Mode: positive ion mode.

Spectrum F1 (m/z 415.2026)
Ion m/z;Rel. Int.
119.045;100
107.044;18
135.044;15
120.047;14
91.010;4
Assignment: Tentative formulas, best first: C18H31N4O5S+ (score 0.09, explains 93%). Elutes at 272 s.

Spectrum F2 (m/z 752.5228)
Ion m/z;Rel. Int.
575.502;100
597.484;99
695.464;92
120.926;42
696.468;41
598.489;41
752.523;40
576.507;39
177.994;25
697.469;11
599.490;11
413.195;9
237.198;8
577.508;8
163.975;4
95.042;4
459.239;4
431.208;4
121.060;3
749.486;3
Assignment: Ion formula probably C40H76NNaO8P+. Elutes at 553 s.
Peak formulas, by exact mass: 163.975 = C3H3NO5P+ | 695.464 = C37H69NaO8P+ loss of C3H7N | 752.523 = C40H76NNaO8P+ (precursor)

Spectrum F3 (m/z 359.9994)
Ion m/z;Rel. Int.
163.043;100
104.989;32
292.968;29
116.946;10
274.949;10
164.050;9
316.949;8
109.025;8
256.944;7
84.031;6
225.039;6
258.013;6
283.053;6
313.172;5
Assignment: Unknown. Elutes at 179 s.

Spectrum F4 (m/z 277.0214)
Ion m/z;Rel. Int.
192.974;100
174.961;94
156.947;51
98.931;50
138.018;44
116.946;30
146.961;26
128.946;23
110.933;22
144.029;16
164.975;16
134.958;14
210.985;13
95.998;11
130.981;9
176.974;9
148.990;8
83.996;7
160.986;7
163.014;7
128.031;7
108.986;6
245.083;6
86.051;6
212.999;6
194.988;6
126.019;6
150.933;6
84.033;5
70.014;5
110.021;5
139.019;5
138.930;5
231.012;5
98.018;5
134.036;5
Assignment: Reads as inorganic or metal-containing ion. Confidence 0.80. Elutes at 23 s.

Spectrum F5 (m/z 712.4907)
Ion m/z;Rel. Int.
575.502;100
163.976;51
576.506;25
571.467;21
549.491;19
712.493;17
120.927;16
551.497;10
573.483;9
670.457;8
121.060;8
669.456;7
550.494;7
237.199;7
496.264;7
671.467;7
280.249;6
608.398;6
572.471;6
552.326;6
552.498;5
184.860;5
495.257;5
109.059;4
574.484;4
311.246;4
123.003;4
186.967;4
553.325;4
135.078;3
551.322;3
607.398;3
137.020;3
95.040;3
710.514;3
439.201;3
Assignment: Ion formula probably C37H72NNaO8P+. Confidence 0.59. Elutes at 434 s.
Peak formulas, by exact mass: 549.491 = C35H65O4+ loss of C2H7NNaO4P | 571.467 = C35H64NaO4+ loss of C2H8NO4P | 573.483 = C35H66NaO4+ loss of C2H6NO4P | 575.502 = C35H68NaO4+ loss of C2H4NO4P | 712.493 = C37H72NNaO8P+ (precursor)

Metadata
Sample origin: Photobacterium galatheae
Acquired on: impact HD
Sample metadata: setting: growth temperature 28 C; strain: DSM 100496; extract: water; medium: DSMZ medium 830
Data set: Untargeted LC-MS/MS bacterial exometabolome
Keywords: Natural products
Repository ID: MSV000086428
